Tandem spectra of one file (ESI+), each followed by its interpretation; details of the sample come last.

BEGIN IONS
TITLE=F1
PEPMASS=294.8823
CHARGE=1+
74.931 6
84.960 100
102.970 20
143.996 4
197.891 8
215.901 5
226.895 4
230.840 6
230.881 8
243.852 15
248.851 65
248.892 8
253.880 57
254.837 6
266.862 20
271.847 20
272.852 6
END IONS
Reads as inorganic or metal-containing ion. Confidence 0.80. Retention 400 s.

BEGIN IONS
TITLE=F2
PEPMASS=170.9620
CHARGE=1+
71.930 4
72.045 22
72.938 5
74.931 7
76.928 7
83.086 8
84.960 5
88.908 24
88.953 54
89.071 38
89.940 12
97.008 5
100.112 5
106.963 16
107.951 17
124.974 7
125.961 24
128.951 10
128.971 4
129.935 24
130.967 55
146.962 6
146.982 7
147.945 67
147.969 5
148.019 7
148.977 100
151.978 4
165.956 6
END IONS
Reads as inorganic or metal-containing ion. Confidence 0.80. Retention 401 s.

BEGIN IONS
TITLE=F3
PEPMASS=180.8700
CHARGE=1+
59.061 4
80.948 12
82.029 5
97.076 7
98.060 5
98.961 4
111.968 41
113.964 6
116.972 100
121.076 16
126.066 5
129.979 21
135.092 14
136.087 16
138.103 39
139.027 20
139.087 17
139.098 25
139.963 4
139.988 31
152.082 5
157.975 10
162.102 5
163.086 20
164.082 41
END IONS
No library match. No formula scored well. Retention 165 s.

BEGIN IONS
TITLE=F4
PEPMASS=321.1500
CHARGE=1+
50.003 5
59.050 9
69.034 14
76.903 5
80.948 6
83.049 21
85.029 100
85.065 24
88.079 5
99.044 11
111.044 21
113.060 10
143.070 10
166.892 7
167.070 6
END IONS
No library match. Ranked ion formulas (unconfirmed): C21H21O3+ (score 0.55, explains 78%). If C21H21O3+: fragment formulas: 167.070 C9H11O3+, 143.070 C7H11O3+, 113.060 C6H9O2+, 111.044 C6H7O2+, 99.044 C5H7O2+, 85.065 C5H9O+, 85.029 C4H5O2+, 83.049 C5H7O+, 69.034 C4H5O+, 59.050 C3H7O+. Retention 255 s.

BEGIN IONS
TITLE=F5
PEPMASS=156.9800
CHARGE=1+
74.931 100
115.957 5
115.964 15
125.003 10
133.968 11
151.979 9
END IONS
Reads as inorganic or metal-containing ion. Confidence 0.80. Retention 201 s.

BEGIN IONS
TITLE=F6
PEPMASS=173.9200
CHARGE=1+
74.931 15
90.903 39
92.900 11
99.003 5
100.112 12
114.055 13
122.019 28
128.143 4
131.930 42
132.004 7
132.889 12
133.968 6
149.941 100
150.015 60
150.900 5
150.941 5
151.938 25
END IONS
Reads as inorganic or metal-containing ion. Confidence 0.80. Retention 503 s.

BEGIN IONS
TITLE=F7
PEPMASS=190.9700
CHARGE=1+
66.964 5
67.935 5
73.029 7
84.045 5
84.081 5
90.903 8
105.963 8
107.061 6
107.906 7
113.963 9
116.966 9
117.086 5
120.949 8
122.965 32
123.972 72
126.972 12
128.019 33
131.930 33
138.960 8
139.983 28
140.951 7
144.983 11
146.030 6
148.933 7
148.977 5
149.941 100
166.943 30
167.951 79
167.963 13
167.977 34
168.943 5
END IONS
Reads as inorganic or metal-containing ion. Confidence 0.80. Retention 197 s.

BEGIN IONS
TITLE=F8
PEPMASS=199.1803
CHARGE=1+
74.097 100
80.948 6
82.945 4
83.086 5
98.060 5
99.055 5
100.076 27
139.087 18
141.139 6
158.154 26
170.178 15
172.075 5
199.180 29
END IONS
Ion C11H23N2O+, likely [M+H]+ of C11H22N2O; structure open. Confidence 0.84. Retention 160 s.
Candidates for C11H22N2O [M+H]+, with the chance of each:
19% 3-cyclohexyl-1,1-diethylurea, CCN(CC)C(=O)NC1CCCCC1
81% not listed
Annotated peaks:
199.180: C11H23N2O+ (precursor)
158.154: C9H20NO+
141.139: C8H17N2+
100.076: C5H10NO+
99.055: C4H7N2O+
98.060: C5H8NO+
83.086: C6H11+
74.097: C4H12N+

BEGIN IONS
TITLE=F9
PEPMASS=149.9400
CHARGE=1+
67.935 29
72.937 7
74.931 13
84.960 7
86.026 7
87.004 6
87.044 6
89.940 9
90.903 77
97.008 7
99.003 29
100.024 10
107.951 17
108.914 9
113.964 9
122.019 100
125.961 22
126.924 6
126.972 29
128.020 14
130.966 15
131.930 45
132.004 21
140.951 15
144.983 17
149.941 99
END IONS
Reads as inorganic or metal-containing ion. Confidence 0.80. Retention 219 s.

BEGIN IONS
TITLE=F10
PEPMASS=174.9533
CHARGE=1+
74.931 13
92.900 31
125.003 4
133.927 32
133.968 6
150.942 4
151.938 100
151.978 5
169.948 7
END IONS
Reads as inorganic or metal-containing ion. Confidence 0.80. Retention 407 s.

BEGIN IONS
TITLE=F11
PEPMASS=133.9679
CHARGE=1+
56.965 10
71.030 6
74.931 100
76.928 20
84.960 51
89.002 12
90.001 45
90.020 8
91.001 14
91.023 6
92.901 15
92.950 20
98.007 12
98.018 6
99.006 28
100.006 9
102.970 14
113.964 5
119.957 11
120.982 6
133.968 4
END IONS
Reads as inorganic or metal-containing ion. Confidence 0.80. Retention 383 s.

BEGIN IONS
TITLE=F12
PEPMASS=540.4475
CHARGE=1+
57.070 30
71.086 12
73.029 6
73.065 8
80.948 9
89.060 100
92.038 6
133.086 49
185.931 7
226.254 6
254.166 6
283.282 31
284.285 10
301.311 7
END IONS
Ion C28H62NO8+, likely [M+NH4]+ of C28H58O8; structure open. Confidence 0.83. Retention 160 s.
Candidates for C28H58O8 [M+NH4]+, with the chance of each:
50% CCCCCCCCCCCCCCOCCOCCOCCOCCOCCOCCOCCO
50% not listed
Annotated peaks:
301.311: C19H41O2+
226.254: C15H32N+
73.065: C4H9O+
73.029: C3H5O2+
71.086: C5H11+
57.070: C4H9+

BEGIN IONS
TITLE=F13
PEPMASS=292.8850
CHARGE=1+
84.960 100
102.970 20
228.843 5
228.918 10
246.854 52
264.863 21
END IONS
Reads as inorganic or metal-containing ion. Confidence 0.80. Retention 402 s.

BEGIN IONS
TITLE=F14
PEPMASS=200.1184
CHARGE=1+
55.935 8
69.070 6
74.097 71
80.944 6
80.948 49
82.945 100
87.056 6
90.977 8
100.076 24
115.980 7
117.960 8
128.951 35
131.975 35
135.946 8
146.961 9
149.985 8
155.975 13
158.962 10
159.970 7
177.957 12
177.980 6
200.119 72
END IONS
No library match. No formula scored well. Retention 351 s.

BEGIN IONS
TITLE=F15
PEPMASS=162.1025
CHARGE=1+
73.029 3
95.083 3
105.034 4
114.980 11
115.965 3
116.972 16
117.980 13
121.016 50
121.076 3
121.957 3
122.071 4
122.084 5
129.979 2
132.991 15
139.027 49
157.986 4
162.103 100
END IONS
Ion formula probably C9H12N3+. The call may need more than this one scan. Retention 177 s.

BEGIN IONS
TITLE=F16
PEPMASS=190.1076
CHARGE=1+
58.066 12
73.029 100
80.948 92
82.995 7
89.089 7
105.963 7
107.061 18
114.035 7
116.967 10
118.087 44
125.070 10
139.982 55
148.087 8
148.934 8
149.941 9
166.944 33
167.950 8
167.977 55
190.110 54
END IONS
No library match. No formula scored well. Losses from the precursor: C5H8O4 to 58.066. Retention 470 s.

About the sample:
Instrument: Q Exactive
Run type: blank
Method: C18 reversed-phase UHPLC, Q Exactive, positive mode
Study: EMP 500 Metabolomics
